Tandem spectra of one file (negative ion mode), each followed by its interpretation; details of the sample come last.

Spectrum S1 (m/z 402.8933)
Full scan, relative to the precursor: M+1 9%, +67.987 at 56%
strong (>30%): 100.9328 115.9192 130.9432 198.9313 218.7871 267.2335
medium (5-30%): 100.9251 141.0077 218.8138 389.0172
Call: Reads as inorganic or metal-containing ion. RT 7.8 min. Energy setting: 40.

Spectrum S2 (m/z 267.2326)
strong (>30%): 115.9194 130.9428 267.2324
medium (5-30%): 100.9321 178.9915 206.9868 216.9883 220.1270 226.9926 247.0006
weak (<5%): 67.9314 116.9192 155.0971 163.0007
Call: The ion is C17H31O2-. May be an in-source fragment. The spectrum may be mixed. RT 7.8 min. Energy setting: 40.

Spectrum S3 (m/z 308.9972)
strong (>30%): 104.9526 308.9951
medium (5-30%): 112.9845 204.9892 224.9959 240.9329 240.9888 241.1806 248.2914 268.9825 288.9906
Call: Tentative composition C12H3F6O3-. Much of the strong signal is not assigned to this ion. The spectrum may be mixed. RT 7.8 min. Energy setting: 40.

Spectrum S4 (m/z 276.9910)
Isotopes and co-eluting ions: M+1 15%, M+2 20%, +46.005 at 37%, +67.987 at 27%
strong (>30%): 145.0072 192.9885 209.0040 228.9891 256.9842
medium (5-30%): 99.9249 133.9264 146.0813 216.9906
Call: Mass differences fit HF to 256.9842. RT 7.8 min. Energy setting: 40.

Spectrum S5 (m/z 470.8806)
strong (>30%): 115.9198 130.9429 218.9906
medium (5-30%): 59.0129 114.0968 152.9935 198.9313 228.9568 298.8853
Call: Reads as inorganic or metal-containing ion. A better scan would help confirm this. The spectrum may be mixed. RT 7.8 min. Energy setting: 40.

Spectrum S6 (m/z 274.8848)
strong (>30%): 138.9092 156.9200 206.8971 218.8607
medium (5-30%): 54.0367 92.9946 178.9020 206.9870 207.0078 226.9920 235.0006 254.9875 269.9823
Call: Reads as inorganic or metal-containing ion. The spectrum may be mixed. RT 7.8 min. Energy setting: 40.

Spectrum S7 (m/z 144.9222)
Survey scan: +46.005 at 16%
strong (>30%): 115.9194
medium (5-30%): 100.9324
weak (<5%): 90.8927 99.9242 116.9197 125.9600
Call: Probably not a sample metabolite as such: iron adduct ion, FeC2HO4-. A better scan would help confirm this. RT 7.8 min. Energy setting: 40.

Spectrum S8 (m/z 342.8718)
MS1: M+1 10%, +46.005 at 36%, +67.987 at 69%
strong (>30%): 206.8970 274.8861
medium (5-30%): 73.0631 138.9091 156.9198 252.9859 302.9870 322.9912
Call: Reads as inorganic or metal-containing ion. RT 7.8 min. Energy setting: 40.

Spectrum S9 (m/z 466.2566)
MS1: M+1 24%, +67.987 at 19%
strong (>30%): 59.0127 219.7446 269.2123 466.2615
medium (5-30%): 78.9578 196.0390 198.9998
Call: A weak lead: PE 16:0, C21H42NO8P, [M-H]-. RT 7.8 min. Energy setting: 40.
Peak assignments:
269.2123: C16H29O3-
198.9998: C4H8O7P-
78.9578: O3P-
59.0127: C2H3O2-

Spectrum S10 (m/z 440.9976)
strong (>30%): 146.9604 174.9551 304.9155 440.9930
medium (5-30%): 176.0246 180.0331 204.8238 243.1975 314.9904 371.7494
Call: Reads as inorganic or metal-containing ion. A better scan would help confirm this. The spectrum may be mixed. RT 7.8 min. Energy setting: 40.

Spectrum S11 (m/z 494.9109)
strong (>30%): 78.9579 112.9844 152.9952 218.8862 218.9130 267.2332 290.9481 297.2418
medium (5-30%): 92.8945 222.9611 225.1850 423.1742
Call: Reads as inorganic or metal-containing ion. A better scan would help confirm this. The spectrum may be mixed. RT 7.8 min. Energy setting: 40.

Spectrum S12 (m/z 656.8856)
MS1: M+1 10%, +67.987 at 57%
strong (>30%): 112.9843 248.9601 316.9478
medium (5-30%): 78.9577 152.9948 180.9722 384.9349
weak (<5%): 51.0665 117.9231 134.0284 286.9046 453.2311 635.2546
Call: Reads as inorganic or metal-containing ion. RT 7.8 min. Energy setting: 40.

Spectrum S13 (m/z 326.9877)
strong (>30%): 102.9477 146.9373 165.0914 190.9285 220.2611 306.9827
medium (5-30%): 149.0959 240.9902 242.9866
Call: Reads as inorganic or metal-containing ion. A better scan would help confirm this. The spectrum may be mixed. RT 7.8 min. Energy setting: 40.

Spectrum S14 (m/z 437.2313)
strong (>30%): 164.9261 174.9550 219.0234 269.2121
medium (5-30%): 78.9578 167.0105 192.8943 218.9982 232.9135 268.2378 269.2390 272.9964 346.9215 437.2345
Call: Tentative composition C20H38O8P-. A better scan would help confirm this. The spectrum may be mixed. RT 7.8 min. Energy setting: 40.

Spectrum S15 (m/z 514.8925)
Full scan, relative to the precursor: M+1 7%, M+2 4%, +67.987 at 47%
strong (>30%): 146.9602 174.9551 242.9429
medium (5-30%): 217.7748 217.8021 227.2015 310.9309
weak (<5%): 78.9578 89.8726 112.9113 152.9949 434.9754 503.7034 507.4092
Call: Reads as inorganic or metal-containing ion. A better scan would help confirm this. RT 7.8 min. Energy setting: 40.

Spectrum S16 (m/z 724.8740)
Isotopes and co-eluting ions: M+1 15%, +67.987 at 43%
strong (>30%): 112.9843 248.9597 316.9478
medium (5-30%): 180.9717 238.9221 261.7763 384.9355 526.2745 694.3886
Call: Probably not a sample metabolite as such: salt cluster ion, C11H7O18F6Na8-. RT 7.8 min. Energy setting: 40.

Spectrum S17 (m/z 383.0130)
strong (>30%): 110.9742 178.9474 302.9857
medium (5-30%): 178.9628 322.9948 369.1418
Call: Reads as inorganic or metal-containing ion. The spectrum may be mixed. RT 7.8 min. Energy setting: 40.

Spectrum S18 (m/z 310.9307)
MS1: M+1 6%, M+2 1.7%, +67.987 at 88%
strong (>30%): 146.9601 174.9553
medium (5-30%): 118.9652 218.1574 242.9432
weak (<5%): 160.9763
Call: Reads as inorganic or metal-containing ion. RT 7.8 min. Energy setting: 40.

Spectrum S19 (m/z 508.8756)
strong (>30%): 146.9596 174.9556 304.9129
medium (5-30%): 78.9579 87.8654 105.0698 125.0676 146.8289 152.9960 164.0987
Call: Reads as inorganic or metal-containing ion. The spectrum may be mixed. RT 7.8 min. Energy setting: 40.

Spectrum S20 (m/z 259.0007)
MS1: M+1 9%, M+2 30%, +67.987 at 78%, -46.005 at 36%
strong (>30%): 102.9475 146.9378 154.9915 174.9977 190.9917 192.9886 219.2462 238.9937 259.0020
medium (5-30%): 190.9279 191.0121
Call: Probably not a sample metabolite as such: copper adduct ion, CuC6H11N3O3Na-. RT 7.8 min. Energy setting: 40.

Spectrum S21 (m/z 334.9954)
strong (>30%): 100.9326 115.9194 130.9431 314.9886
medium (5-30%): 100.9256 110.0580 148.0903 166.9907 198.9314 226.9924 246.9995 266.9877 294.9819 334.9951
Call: Reads as inorganic or metal-containing ion. The spectrum may be mixed. RT 7.8 min. Energy setting: 40.

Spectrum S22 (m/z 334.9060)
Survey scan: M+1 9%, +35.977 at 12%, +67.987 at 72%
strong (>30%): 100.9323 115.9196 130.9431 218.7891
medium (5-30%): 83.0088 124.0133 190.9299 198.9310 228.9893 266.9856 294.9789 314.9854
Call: Reads as inorganic or metal-containing ion. RT 7.8 min. Energy setting: 40.

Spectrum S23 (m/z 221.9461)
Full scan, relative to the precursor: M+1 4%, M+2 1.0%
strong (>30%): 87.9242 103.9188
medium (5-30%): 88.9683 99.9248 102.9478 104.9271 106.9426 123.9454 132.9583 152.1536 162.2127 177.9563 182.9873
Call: Reads as inorganic or metal-containing ion. RT 7.8 min. Energy setting: 40.

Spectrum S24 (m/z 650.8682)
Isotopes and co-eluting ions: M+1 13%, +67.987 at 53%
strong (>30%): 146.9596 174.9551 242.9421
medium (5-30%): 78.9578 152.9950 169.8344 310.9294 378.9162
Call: Reads as inorganic or metal-containing ion. RT 7.8 min. Energy setting: 40.

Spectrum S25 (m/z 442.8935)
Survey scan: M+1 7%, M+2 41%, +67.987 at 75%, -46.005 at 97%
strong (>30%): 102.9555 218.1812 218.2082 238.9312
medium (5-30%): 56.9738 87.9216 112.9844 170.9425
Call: Reads as inorganic or metal-containing ion. RT 7.8 min. Energy setting: 40.

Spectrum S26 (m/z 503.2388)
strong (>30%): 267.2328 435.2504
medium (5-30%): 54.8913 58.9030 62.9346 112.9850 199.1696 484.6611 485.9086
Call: Probably LPA 18:1, C21H41O7P, as [M-H+HCOONa]-. Another ion of the same compound would help confirm this. The spectrum may be mixed. RT 7.8 min. Energy setting: 40.
Peak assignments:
267.2328: C17H31O2-
199.1696: C12H23O2-
112.9850: C2H2NaO4-

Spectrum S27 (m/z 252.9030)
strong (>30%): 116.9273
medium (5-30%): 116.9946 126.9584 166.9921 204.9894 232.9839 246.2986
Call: Reads as inorganic or metal-containing ion. The spectrum may be mixed. RT 7.8 min. Energy setting: 40.

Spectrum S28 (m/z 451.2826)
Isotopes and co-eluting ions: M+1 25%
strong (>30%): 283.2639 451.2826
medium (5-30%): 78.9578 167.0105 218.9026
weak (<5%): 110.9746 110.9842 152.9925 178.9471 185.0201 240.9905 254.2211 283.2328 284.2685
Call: [M-H]- of C22H45O7P; probably CCCCCCCCCCCCCCCCCC(=O)OCC(O)COP(=O)(O)OC or a near isomer. RT 7.8 min. Energy setting: 40.
Candidates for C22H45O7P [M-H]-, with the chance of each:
CCCCCCCCCCCCCCCCCC(=O)OCC(O)COP(=O)(O)OC: 70%
CCCCCCCCCCCCCCCCCC(=O)OC(CO)COP(=O)(O)OC (in silico): 3%
something else: 27%
Peak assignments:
451.2826: C22H44O7P- (precursor)
283.2639: C18H35O2-
185.0201: C4H10O6P-
167.0105: C4H8O5P-
110.9842: CH4O4P-
78.9578: O3P-

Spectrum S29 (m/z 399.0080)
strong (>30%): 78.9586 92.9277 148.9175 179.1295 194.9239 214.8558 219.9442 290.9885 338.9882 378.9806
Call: Reads as inorganic or metal-containing ion. The spectrum may be mixed. RT 7.8 min. Energy setting: 40.

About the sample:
Organism or sample type: Edwardsiella tarda
Acquired on: Agilent 6470A
Preparation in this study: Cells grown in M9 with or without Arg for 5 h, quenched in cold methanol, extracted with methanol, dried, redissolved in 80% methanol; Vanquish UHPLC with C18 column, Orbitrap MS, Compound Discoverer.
Run details: medium: M9 minimal medium; strain: ATCC 15947; material: Bacterial cells; time: 5 h; treatment: exogenous L-arginine
Project: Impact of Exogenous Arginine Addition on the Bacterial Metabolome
